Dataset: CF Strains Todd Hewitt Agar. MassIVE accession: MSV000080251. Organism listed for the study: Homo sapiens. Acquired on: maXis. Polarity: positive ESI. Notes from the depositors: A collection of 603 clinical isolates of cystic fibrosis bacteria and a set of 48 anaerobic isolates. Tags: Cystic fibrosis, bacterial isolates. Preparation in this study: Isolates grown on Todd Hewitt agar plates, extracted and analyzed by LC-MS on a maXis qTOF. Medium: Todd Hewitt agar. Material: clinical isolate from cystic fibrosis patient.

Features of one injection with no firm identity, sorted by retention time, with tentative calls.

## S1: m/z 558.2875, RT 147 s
(111.0724 18);(113.0315 19);(113.8382 16);(114.0907 17) C6H12NO+;(173.1284 21) C8H17N2O2+;(178.0871 16) C10H12NO2+;(188.0743 54);(198.1224 46) C9H16N3O2+;(198.1493 28) C11H20NO2+;(205.0869 17) C12H13O3+;(226.1190 72) C10H16N3O3+;(227.0648 20) C9H11N2O5+;(227.1235 35);(228.0687 15);(234.1003 16) C15H12N3+;(243.1119 15) C14H15N2O2+;(244.0913 38);(261.1239 24) C14H17N2O3+;(296.1404 16);(301.1230 16);(340.1562 15);(341.1408 17) C9H21N6O8+;(358.1727 100) C14H24N5O6+;(358.2051 23);(359.1741 21);(393.2482 17);(432.1972 15) C18H30N3O9+;(511.0854 15)
Which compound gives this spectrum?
C23H40N7O9+; most likely C23H39N7O9 as [M+H]+. No structure assigned. A better scan would help confirm this.
Chance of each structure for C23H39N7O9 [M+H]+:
CC(C)CC(NC(=O)C(N)CO)C(=O)N1CCCC1C(=O)NC(CCC(N)=O)C(=O)NC(CC(N)=O)C(=O)O 0.12
CCC(C)C(NC(=O)C(N)CO)C(=O)N1CCCC1C(=O)NC(CCC(N)=O)C(=O)NC(CC(N)=O)C(=O)O (in silico) 0.06
not listed 0.82

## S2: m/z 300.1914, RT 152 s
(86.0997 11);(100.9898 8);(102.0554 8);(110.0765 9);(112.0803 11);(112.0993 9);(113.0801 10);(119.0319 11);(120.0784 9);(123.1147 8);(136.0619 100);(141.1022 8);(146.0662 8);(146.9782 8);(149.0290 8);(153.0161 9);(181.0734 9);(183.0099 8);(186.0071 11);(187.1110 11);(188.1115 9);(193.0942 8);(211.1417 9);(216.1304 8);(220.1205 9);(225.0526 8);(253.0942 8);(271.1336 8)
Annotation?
By mass alone: 102.0554 C4H8NO2+.

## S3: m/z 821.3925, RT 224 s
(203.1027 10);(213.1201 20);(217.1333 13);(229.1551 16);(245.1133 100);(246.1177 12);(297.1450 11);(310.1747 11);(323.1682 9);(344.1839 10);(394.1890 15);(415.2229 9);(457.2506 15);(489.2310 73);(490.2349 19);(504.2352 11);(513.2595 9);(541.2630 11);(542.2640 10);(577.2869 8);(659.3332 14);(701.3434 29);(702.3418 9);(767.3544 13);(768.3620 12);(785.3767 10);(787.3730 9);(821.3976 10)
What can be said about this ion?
Losses from the precursor: 3 H2O to 767.3544, C6H10O5 to 659.3332.

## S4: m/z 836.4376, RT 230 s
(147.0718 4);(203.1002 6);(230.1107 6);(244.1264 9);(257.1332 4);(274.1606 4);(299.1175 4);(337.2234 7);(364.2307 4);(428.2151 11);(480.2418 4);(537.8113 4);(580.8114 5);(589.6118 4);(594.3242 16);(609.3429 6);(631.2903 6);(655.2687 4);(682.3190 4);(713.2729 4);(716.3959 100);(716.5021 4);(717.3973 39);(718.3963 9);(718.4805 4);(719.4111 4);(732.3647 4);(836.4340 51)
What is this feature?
Tentative composition C37H63N7NaO13+. This ion alone may not settle the call.

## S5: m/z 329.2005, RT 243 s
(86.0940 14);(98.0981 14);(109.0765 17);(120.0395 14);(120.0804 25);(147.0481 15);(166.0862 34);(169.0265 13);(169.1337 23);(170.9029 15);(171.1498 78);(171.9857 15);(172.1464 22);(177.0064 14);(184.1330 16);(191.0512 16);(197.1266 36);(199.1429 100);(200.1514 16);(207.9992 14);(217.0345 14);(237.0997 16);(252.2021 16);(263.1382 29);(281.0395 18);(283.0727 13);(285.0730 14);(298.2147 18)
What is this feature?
By mass alone: 171.1498 C9H19N2O+, 120.0804 C8H10N+, 109.0765 C6H9N2+. Candidate ion formulas, none certain: C15H29N4O2S+ 0.10.

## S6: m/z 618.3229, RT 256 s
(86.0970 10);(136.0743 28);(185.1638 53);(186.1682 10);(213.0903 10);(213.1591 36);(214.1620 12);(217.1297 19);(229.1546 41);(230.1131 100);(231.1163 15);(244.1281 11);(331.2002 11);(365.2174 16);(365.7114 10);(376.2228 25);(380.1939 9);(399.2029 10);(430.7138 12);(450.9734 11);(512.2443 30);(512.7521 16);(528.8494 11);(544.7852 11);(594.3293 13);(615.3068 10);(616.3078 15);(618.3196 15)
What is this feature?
By mass alone: 86.0970 C5H12N+.

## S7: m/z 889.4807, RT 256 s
(136.0779 8);(202.9046 6);(213.1250 6);(215.1409 9);(217.1327 9) C13H17N2O+;(229.1535 15) C11H21N2O3+;(235.1538 6);(245.1287 9) C14H17N2O2+;(261.1298 6) C8H17N6O4+;(286.1774 11);(360.1933 14);(361.1899 11);(362.1013 7);(383.2268 100);(384.2341 33);(399.2083 10);(530.2867 14);(531.2903 7);(562.2661 6);(604.3240 7);(627.3502 46);(628.3563 19);(663.3431 7);(732.3143 6);(744.3998 8);(772.4848 7);(887.4628 18);(889.4825 44) precursor
What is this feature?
Tentative composition C46H65N8O10+.
Chance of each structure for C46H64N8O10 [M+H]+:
CCC(C)C(NC(=O)C1CCCN1C(=O)CNC(=O)C1CCCN1C(=O)C(Cc1ccccc1)NC(=O)C1CCCN1C(=O)C(Cc1ccc(O)cc1)NC(=O)C(N)C(C)C)C(=O)O 0.19
not listed 0.81

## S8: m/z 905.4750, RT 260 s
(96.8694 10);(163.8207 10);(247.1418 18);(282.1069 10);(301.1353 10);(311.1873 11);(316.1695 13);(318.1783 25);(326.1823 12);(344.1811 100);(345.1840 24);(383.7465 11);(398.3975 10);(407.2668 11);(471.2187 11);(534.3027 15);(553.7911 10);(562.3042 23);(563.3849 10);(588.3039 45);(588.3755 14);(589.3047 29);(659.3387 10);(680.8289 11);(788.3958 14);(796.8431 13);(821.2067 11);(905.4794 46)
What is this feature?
Tentative composition C46H65N8O11+.
Chance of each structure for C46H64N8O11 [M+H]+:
CC(NC(=O)C(NC(=O)C(N)Cc1ccccc1)C(C)C)C(=O)N1CCCC1C(=O)NC(Cc1ccccc1)C(=O)N1CCCC1C(=O)NC(CCC(=O)O)C(=O)NC(C(=O)O)C(C)C 0.20
CC(NC(=O)C(N)C(C)C)C(=O)N1CCCC1C(=O)NC(Cc1ccccc1)C(=O)N1CCCC1C(=O)NC(CCC(=O)O)C(=O)NC(C(=O)NC(Cc1ccccc1)C(=O)O)C(C)C 0.05
not listed 0.75

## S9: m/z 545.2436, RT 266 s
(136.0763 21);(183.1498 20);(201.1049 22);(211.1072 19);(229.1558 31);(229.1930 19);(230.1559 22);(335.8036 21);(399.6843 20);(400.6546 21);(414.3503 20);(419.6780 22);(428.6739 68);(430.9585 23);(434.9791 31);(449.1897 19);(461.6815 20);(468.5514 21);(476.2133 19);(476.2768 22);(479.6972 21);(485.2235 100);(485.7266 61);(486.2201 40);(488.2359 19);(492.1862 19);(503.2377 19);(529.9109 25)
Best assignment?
Losses from the precursor: C2H4O2 to 485.2235. By mass alone: 136.0763 C8H10NO+.

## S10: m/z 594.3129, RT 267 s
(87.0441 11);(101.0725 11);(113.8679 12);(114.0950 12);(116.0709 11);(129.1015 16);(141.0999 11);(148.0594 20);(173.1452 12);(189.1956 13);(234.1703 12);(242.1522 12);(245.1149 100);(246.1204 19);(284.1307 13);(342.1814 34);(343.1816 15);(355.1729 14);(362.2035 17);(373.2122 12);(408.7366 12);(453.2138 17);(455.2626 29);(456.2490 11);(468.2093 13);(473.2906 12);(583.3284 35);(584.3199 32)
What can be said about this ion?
By mass alone: 116.0709 C5H10NO2+, 87.0441 C4H7O2+.

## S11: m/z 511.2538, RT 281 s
(91.0563 15);(97.0631 12);(120.0807 11) C8H10N+;(131.0057 11);(149.0084 11);(176.0606 14);(185.0971 11);(191.1389 10) C8H19N2O3+;(211.1069 16) C10H15N2O3+;(217.1368 10);(225.9808 11);(227.1181 53) C14H15N2O+;(228.1186 20);(228.1645 11);(229.1490 11);(240.1672 10);(253.1888 11) C14H25N2O2+;(255.1134 100) C15H15N2O2+;(256.1143 20);(257.0435 16);(283.1087 18) C16H15N2O3+;(304.0847 12);(318.1550 11);(326.2441 11);(331.0914 11) C16H15N2O6+;(349.1642 11);(394.7076 13);(466.2041 11)
Which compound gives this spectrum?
C27H35N4O6+; most likely C27H34N4O6 as [M+H]+. No structure assigned. A better scan would help confirm this.

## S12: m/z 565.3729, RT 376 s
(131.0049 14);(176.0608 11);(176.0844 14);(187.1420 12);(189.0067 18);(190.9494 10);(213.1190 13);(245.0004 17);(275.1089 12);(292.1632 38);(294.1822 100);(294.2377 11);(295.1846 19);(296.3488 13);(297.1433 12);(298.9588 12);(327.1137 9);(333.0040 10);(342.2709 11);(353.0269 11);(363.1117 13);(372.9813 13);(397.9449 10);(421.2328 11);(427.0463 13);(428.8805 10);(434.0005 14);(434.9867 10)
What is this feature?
Tentative composition C36H50N2NaO2+. This ion alone may not settle the call. Much of the strong signal is not assigned to this ion.

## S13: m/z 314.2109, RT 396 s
(74.1033 9);(110.0023 10);(116.0504 16) C8H6N+;(130.0668 13);(131.9061 10);(132.0423 10);(140.9417 10);(144.0440 11) C9H6NO+;(146.0663 11);(158.0612 40);(159.0684 100);(170.0593 10) C11H8NO+;(172.0742 46) C11H10NO+;(172.1004 10);(173.0818 17);(174.0545 15) C10H8NO2+;(175.0613 12);(184.0748 26) C12H10NO+;(186.0944 14);(188.0722 24);(198.0923 27) C13H12NO+;(204.0246 9);(212.1043 11);(213.1054 10);(214.1682 11);(230.1147 12);(296.1920 12);(314.2121 33) precursor
Best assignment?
C20H28NO2+; most likely C20H27NO2 as [M+H]+. No structure assigned.
Chance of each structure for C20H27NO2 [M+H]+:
1-hydroxy-2-[(Z)-undec-4-enyl]quinolin-4-one, CCCCCCC=CCCCc1cc(=O)c2ccccc2n1O 0.10
2-((Z)-undec-4'-enyl)-4-hydroxyquinoline N-oxide, CCCCCCC=CCCCc1cc(O)c2ccccc2[n+]1[O-] 0.05
1-methoxy-3-methyl-2-[(E)-non-2-enyl]quinolin-4-one, CCCCCCC=CCc1c(C)c(=O)c2ccccc2n1OC 0.03
not listed 0.82

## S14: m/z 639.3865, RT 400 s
(122.0625 5);(130.9989 7);(133.8492 9);(165.0595 7);(263.0541 7) C13H11O6+;(283.2297 5);(288.9085 6);(296.9309 8);(313.1792 6) C20H25O3+;(320.9482 8);(331.1866 100);(332.1871 38);(333.1875 6);(339.2889 7) C21H39O3+;(347.1761 11);(355.1479 6) C19H24NaO5+;(368.1520 6);(370.9493 5);(378.0547 7);(409.1823 7);(411.0987 6);(437.1163 5);(442.7326 7);(512.0021 6);(519.4781 7);(534.0780 7);(560.3029 6);(603.0330 7)
What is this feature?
Tentative composition C36H56NaO8+.

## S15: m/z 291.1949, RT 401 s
(84.8821 7);(121.0645 8) C8H9O+;(125.1189 7);(131.0818 8);(145.0804 8);(146.0710 7);(153.9393 7);(158.1034 7);(161.0958 8) C11H13O+;(165.0979 8);(168.8559 8);(174.9573 7);(175.9263 7);(177.0884 10);(187.1530 7);(189.0998 7);(191.1005 7);(203.1074 23) C13H15O2+ (loss of C5H12O);(204.1112 8);(217.1299 10);(218.1253 8);(219.1381 23) C14H19O2+ (loss of C4H8O);(232.1910 6);(233.1531 64) C15H21O2+ (loss of C3H6O);(234.1575 15);(249.1852 100) C16H25O2+ (loss of C2H2O);(250.1875 24);(251.1893 7)
Identity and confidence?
Tentative composition C18H27O3+.
